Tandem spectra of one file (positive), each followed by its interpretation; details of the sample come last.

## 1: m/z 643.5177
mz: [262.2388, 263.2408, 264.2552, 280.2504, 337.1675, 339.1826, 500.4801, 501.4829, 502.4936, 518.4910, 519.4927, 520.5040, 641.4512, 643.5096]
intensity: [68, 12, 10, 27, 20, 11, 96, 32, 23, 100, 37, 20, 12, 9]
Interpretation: Tentative composition C36H72N2O5P+. This ion alone may not settle the call. Observed at 9.5 min.

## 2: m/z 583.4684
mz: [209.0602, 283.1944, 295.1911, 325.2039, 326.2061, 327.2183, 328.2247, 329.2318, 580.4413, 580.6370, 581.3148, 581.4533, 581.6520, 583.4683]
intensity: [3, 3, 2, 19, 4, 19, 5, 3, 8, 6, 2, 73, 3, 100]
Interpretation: Tentative formulas, best first: C33H63N2O6+, score 0.11. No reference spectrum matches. Observed at 10.4 min.

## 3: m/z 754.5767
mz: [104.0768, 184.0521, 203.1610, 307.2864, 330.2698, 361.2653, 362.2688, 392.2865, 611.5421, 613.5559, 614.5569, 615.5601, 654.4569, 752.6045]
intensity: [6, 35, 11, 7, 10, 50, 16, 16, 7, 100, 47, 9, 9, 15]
annotation: [null, null, null, null, null, null, null, null, null, "C41H73O3+", null, null, null, null]
Interpretation: Tentative composition C43H81NO7P+. Observed at 8.6 min.

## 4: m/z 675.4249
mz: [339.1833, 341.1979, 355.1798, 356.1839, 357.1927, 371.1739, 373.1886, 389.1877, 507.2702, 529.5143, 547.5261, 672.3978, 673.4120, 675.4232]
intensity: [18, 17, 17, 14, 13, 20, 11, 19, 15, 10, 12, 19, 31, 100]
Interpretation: No formula scored well. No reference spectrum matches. Observed at 8.3 min.

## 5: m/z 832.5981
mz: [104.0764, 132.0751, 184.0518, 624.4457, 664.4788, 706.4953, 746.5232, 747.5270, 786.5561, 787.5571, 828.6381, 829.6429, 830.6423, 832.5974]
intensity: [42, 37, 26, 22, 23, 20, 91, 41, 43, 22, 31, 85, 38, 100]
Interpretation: Losses from the precursor: C2H6O to 786.5561. No formula scored well. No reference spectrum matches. Observed at 9.0 min.

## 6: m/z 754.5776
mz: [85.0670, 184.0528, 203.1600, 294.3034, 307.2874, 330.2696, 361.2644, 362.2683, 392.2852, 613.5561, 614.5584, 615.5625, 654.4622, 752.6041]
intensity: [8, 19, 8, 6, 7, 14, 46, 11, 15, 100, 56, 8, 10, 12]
annotation: [null, null, null, null, null, null, null, null, null, "C41H73O3+", null, null, null, null]
Interpretation: Tentative composition C43H81NO7P+. Observed at 8.6 min.

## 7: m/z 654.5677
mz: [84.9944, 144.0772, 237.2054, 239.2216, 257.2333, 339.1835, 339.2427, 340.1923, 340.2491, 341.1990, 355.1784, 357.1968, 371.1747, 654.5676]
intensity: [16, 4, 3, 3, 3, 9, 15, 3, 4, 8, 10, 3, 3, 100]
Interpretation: Low-mass fragments fit 144.0772 C5H10N3O2+. No formula scored well. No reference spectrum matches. Observed at 8.3 min.

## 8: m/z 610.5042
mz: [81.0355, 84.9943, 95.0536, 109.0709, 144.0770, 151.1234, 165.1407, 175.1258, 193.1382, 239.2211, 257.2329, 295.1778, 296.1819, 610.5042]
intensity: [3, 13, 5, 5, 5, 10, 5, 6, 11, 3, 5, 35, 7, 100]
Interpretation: Low-mass fragments fit 151.1234 C9H15N2+, 144.0770 C5H10N3O2+. No formula scored well. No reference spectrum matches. Observed at 8.9 min.

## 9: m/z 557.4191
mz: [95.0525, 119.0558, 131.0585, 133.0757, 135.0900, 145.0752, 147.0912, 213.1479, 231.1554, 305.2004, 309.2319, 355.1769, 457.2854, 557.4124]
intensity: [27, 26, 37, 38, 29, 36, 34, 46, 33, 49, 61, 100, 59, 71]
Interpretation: No formula scored well. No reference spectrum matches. Observed at 8.4 min.

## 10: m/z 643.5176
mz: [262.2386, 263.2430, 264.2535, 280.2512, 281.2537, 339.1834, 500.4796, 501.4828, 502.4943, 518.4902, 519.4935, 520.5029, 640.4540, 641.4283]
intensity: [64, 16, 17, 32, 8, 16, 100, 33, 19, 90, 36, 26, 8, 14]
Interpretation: Tentative composition C36H72N2O5P+. This ion alone may not settle the call. Observed at 9.5 min.

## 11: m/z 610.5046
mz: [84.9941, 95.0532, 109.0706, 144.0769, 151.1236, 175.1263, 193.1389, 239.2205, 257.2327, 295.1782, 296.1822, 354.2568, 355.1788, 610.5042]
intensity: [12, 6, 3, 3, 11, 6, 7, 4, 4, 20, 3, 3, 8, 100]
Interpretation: Low-mass fragments fit 144.0769 C5H10N3O2+. No formula scored well. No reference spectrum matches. Observed at 8.8 min.

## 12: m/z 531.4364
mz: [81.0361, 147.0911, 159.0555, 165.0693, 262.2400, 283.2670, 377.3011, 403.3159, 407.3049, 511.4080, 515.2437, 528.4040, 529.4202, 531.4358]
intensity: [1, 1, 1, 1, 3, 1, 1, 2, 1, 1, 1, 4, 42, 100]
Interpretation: Tentative formulas, best first: C29H59N2O6+, score 0.12. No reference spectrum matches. Observed at 10.2 min.

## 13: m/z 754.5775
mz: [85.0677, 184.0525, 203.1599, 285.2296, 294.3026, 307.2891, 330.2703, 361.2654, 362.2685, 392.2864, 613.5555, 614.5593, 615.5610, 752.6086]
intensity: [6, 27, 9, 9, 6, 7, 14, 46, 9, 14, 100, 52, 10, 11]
annotation: [null, null, null, null, null, null, null, null, null, null, "C41H73O3+", null, null, null]
Interpretation: Tentative composition C43H81NO7P+. Observed at 8.6 min.

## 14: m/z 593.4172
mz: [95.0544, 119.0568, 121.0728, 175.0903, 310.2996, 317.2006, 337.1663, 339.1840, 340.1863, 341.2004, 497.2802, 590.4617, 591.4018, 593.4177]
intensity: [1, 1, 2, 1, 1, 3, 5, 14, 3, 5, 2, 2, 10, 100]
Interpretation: No formula scored well. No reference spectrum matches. Observed at 9.6 min.

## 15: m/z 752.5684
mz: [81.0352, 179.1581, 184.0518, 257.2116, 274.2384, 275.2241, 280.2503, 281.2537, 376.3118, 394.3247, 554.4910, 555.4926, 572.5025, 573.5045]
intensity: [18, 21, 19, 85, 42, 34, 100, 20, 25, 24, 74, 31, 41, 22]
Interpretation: Losses from the precursor: C6H12O6 to 572.5025. No formula scored well. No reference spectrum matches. Observed at 9.3 min.

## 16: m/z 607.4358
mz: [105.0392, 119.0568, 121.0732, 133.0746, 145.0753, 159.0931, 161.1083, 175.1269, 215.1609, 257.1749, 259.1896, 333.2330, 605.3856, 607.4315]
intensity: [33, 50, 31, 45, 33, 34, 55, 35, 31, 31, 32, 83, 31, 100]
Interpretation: No formula scored well. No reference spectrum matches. Observed at 8.6 min.

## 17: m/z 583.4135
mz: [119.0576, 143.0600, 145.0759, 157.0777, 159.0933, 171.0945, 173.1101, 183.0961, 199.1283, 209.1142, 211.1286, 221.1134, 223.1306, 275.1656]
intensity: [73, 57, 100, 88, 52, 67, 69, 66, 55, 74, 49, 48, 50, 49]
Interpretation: Low-mass fragments fit 143.0600 C9H7N2+. No formula scored well. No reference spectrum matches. Observed at 8.4 min.

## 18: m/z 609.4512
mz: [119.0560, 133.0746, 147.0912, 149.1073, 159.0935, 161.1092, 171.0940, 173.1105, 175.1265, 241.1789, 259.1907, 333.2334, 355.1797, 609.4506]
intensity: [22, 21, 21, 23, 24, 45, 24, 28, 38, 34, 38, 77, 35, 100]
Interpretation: Low-mass fragments fit 149.1073 C9H13N2+. No formula scored well. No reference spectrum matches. Observed at 8.7 min.

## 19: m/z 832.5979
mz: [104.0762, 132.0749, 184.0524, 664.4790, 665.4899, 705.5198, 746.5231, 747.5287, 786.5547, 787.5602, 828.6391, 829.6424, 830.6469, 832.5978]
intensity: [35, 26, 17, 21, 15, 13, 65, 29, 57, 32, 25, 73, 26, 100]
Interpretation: Losses from the precursor: C2H6O to 786.5547. No formula scored well. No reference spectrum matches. Observed at 9.0 min.

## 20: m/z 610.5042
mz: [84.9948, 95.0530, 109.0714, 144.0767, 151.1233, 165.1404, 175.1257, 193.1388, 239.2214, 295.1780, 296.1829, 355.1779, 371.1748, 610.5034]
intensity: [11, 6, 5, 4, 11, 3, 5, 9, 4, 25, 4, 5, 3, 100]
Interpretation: Low-mass fragments fit 151.1233 C9H15N2+, 144.0767 C5H10N3O2+. No formula scored well. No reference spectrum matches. Observed at 8.9 min.

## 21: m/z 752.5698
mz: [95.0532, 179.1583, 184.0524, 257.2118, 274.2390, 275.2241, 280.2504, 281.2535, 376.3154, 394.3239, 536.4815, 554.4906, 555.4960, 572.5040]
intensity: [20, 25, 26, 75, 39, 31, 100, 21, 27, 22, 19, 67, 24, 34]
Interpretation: Losses from the precursor: C6H12O6 to 572.5040. No formula scored well. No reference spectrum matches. Observed at 9.4 min.

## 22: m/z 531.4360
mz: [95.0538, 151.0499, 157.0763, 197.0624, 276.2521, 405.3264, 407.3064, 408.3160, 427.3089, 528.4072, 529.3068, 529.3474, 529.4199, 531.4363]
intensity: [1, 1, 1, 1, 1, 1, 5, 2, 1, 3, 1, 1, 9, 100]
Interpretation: Low-mass fragments fit 151.0499 C7H7N2O2+. No formula scored well. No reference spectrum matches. Observed at 10.1 min.

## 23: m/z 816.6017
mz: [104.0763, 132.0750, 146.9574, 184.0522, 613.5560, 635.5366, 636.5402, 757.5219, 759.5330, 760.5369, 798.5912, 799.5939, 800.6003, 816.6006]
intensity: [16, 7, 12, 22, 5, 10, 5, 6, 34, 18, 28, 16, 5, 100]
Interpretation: Losses from the precursor: H2O to 798.5912, C4H8 to 760.5369. No formula scored well. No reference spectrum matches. Observed at 9.0 min.

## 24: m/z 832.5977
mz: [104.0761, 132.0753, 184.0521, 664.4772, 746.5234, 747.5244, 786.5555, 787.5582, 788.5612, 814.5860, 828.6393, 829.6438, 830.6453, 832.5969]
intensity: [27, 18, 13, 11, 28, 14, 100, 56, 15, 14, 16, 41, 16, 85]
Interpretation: Losses from the precursor: H2O to 814.5860, C2H6O to 786.5555. No formula scored well. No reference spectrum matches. Observed at 8.9 min.

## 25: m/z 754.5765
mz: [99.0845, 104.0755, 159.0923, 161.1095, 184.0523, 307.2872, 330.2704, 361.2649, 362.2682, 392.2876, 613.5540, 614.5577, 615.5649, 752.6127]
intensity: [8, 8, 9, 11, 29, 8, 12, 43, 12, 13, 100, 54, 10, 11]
annotation: [null, null, null, null, null, null, null, null, null, null, "C41H73O3+", null, null, null]
Interpretation: Tentative composition C43H81NO7P+. Observed at 8.7 min.

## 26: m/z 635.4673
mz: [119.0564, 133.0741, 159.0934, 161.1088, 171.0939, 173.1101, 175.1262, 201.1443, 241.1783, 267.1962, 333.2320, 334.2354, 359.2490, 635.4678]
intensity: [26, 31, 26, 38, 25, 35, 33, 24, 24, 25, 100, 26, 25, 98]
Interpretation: No formula scored well. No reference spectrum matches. Observed at 8.9 min.

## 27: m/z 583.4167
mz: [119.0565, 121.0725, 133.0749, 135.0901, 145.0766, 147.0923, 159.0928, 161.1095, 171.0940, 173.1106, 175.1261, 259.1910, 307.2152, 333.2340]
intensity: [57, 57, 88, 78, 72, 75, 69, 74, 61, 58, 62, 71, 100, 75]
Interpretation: No formula scored well. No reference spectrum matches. Observed at 8.5 min.

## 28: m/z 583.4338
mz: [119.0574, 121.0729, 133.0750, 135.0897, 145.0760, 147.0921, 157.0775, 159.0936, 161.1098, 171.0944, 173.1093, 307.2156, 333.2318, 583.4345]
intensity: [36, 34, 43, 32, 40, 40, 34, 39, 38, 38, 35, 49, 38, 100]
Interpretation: No formula scored well. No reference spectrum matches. Observed at 8.5 min.

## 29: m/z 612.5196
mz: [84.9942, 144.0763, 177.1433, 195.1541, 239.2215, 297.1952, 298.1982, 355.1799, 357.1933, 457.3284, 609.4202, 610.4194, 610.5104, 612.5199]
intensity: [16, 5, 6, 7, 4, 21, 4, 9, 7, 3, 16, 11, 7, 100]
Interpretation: Low-mass fragments fit 144.0763 C5H10N3O2+. No formula scored well. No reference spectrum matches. Observed at 9.6 min.

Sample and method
Source: Lobophytum sp.
Instrument: maXis
Sample: material: soft coral extract
Dataset: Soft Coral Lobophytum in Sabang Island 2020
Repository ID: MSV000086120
